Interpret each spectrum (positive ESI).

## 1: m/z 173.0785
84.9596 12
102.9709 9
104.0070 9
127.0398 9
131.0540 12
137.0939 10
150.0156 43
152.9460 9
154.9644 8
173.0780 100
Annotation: Best ion formula, uncertain: C6H14NaO4+. This spectrum alone may not be enough to confirm it. Observed at 230 s.

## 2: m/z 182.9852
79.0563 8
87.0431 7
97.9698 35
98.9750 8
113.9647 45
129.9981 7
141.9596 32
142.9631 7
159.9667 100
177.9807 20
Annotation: Likely inorganic or metal-containing ion. Estimated probability 0.80. Observed at 179 s.

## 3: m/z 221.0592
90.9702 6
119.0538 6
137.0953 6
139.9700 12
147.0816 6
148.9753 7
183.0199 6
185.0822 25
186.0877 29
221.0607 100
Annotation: Best ion formula, uncertain: C10H10ClN4+. This spectrum alone may not be enough to confirm it. Observed at 172 s.

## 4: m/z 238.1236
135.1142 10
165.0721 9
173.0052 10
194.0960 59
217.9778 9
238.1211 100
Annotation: Best ion formula, uncertain: C16H16NO+. Estimated probability 0.52. Observed at 232 s.
Peak formulas, by exact mass: 238.1211: C16H16NO+ precursor; 194.0960: C14H12N+ loss of C2H4O

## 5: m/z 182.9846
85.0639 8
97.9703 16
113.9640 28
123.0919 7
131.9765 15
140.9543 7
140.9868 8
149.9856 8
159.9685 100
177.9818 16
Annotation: Likely inorganic or metal-containing ion. Estimated probability 0.80. Observed at 234 s.

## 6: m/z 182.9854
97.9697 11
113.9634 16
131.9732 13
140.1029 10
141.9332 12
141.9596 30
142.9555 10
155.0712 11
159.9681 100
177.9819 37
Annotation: Likely inorganic or metal-containing ion. Estimated probability 0.80. Observed at 220 s.

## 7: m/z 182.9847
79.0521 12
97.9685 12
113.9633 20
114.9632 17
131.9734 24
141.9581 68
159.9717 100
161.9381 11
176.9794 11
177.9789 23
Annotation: Likely inorganic or metal-containing ion. Estimated probability 0.80. Observed at 228 s.

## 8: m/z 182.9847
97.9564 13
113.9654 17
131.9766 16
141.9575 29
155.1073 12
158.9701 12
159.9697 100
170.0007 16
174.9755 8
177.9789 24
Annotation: Likely inorganic or metal-containing ion. Estimated probability 0.80. Observed at 232 s.

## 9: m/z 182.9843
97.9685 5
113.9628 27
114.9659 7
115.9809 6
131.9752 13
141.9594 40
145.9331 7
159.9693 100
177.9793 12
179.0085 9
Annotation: Likely inorganic or metal-containing ion. Estimated probability 0.80. Observed at 212 s.

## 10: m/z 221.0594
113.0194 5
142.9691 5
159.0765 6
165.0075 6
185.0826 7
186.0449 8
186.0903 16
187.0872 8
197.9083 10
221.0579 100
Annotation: Best ion formula, uncertain: C10H10ClN4+. Observed at 170 s.

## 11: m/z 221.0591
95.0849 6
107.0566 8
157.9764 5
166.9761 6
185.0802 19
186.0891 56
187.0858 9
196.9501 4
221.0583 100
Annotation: Likely formula C10H9ClN4 ([M+H]+, ion C10H10ClN4+). A better scan would help confirm this. Estimated probability 0.87. Observed at 171 s.
Peak formulas, by exact mass: 221.0583: C10H10ClN4+ precursor; 186.0891: C10H10N4+•

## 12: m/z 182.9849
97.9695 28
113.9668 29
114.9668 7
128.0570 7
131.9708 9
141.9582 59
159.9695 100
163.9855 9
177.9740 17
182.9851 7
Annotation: Likely inorganic or metal-containing ion. Estimated probability 0.80. Observed at 209 s.

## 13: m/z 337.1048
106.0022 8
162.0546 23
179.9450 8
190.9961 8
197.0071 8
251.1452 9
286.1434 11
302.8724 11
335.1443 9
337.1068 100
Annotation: The ion is C18H18NaO5+. Another ion of the same compound would help confirm this. Observed at 206 s.

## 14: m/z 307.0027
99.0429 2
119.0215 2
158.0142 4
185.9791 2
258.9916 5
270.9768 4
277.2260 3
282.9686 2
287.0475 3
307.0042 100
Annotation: The ion is C10H9ClN4NaO2S+. Another ion of the same compound would help confirm this. Observed at 237 s.

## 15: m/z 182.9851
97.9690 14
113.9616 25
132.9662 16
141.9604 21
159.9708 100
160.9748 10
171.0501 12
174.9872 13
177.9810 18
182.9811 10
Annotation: Likely inorganic or metal-containing ion. Estimated probability 0.80. Observed at 221 s.

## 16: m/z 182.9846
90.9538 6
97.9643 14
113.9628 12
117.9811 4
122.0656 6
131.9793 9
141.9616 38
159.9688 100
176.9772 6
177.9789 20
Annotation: Likely inorganic or metal-containing ion. Estimated probability 0.80. Observed at 204 s.

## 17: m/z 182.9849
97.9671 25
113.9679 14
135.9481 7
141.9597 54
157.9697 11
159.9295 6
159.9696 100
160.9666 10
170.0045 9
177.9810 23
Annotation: Likely inorganic or metal-containing ion. Estimated probability 0.80. Observed at 183 s.

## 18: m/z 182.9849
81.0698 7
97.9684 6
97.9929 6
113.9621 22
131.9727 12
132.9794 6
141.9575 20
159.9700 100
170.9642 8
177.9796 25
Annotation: Likely inorganic or metal-containing ion. Estimated probability 0.80. Observed at 231 s.

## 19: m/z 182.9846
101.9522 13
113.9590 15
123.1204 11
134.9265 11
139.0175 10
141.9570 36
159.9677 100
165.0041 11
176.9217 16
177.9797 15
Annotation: Likely inorganic or metal-containing ion. Estimated probability 0.80. Observed at 227 s.

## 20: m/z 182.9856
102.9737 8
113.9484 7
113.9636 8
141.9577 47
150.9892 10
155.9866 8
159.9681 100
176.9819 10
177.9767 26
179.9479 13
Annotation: Likely inorganic or metal-containing ion. Estimated probability 0.80. Observed at 215 s.

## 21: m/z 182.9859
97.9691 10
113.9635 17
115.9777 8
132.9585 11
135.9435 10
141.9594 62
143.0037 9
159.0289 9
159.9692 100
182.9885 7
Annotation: Likely inorganic or metal-containing ion. Estimated probability 0.80. Observed at 236 s.

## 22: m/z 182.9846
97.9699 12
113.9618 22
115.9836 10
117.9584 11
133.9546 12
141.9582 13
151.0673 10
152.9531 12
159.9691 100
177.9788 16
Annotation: Likely inorganic or metal-containing ion. Estimated probability 0.80. Observed at 233 s.

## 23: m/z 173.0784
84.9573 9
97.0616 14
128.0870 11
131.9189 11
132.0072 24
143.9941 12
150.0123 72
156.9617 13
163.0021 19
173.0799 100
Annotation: Best ion formula, uncertain: C6H14NaO4+. This spectrum alone may not be enough to confirm it. Much of the strong signal is not assigned to this ion. Observed at 203 s.

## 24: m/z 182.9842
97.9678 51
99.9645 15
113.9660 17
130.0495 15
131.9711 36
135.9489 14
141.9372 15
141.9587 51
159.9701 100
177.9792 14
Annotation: Likely inorganic or metal-containing ion. Estimated probability 0.80. Observed at 180 s.

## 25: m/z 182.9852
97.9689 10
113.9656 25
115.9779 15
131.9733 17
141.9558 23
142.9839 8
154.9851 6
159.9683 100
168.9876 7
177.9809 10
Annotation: Likely inorganic or metal-containing ion. Estimated probability 0.80. Observed at 213 s.

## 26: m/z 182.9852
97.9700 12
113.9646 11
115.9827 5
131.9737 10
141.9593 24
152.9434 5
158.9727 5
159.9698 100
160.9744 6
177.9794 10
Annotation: Likely inorganic or metal-containing ion. Estimated probability 0.80. Observed at 192 s.

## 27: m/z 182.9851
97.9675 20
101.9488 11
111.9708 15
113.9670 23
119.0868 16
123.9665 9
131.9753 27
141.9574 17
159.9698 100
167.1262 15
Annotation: Likely inorganic or metal-containing ion. Estimated probability 0.80. Observed at 224 s.

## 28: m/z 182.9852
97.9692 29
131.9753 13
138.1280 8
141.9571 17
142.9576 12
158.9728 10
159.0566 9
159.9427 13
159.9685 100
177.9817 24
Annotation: Likely inorganic or metal-containing ion. Estimated probability 0.80. Observed at 217 s.

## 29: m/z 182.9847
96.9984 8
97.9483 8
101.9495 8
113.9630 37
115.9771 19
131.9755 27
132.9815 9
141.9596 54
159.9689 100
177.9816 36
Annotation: Likely inorganic or metal-containing ion. Estimated probability 0.80. Observed at 178 s.

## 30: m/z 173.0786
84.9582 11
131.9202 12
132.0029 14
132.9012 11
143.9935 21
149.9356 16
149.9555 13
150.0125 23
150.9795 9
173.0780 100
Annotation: Best ion formula, uncertain: C6H14NaO4+. This spectrum alone may not be enough to confirm it. Much of the strong signal is not assigned to this ion. Observed at 201 s.

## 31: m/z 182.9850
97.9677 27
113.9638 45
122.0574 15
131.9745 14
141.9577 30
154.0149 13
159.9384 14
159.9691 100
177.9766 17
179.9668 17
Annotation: Likely inorganic or metal-containing ion. Estimated probability 0.80. Observed at 211 s.

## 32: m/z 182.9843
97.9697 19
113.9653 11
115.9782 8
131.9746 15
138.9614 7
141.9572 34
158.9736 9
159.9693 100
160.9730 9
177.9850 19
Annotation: Likely inorganic or metal-containing ion. Estimated probability 0.80. Observed at 214 s.

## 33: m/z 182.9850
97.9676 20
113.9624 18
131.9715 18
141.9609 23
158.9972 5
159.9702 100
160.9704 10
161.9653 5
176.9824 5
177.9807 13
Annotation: Likely inorganic or metal-containing ion. Estimated probability 0.80. Observed at 194 s.

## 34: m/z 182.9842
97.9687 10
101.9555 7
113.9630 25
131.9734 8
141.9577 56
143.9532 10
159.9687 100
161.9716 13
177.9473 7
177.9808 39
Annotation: Likely inorganic or metal-containing ion. Estimated probability 0.80. Observed at 230 s.

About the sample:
Sample origin: Mus musculus
Mass spectrometer: maXis
Sample metadata: treatment: saline, no Streptococcus; material: urine
Dataset: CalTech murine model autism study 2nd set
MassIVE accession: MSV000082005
